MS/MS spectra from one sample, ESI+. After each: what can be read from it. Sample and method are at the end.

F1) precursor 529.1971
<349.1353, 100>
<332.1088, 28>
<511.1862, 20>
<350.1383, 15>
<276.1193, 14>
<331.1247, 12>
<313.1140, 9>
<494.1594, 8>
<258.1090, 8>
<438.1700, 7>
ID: Candidate ion formulas, none certain: C23H34N2O10P+ (89% of fragment height). Eluted at 1.1 min.

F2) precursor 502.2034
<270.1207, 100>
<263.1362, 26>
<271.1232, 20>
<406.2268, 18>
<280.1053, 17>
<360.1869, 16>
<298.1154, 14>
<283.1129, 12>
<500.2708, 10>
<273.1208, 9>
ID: Candidate ion formulas, none certain: C25H32N3O6S+ (69% of fragment height). Eluted at 3.6 min.

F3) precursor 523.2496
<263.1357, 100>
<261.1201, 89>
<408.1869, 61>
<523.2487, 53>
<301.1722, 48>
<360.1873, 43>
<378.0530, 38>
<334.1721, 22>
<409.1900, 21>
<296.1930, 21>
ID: Candidate ion formulas, none certain: C26H39N2O7S+ (81% of fragment height). Eluted at 2.6 min.

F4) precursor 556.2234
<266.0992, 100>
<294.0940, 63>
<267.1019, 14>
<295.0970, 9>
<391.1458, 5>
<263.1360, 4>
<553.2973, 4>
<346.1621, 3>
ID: Candidate ion formulas, none certain: C26H38NO10S+ (86% of fragment height); C29H34NO10+ (86% of fragment height). Eluted at 3.6 min.

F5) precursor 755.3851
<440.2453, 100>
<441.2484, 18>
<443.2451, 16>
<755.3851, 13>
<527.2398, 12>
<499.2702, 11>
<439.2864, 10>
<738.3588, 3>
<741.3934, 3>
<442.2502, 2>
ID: Candidate ion formulas, none certain: C46H51N4O6+ (93% of fragment height). Eluted at 2.4 min.

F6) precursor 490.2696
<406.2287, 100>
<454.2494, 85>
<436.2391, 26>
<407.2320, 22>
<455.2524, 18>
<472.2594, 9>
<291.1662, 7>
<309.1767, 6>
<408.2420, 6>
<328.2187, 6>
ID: Candidate ion formulas, none certain: C20H46NO8P2+ (85% of fragment height). Eluted at 1.6 min.

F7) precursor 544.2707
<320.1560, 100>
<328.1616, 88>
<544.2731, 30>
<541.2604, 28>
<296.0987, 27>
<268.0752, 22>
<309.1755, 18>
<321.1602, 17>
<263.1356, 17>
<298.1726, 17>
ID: Unassigned. Eluted at 3.0 min.

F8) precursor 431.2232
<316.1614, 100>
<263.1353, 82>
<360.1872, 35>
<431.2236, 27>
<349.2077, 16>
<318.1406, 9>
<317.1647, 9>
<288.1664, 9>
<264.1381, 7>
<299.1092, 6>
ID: Candidate ion formulas, none certain: C20H35N2O6S+ (90% of fragment height). Top candidate: [M+H]+ of C20H34N2O6S. Eluted at 2.0 min.

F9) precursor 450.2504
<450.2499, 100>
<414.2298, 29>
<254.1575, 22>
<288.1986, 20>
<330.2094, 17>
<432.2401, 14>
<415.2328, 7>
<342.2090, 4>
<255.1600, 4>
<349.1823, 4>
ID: Best ion formula, uncertain: C24H36NO7+. Eluted at 0.4 min.

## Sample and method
Source: Streptomyces sp. S29 and Botrytis cinerea
Mass spectrometer: Bruker maXis II
Preparation in this study: Sec-butanol extracts of ISP2 cultures, desferrioxamine-rich fractions, LC-MS on a Bruker maXis II.
Treatment: co-culture with Botrytis cinerea
Medium: ISP2
Data set: Lupine rhizosphere culture collection - Streptomyces sp. S29 coculture dataset
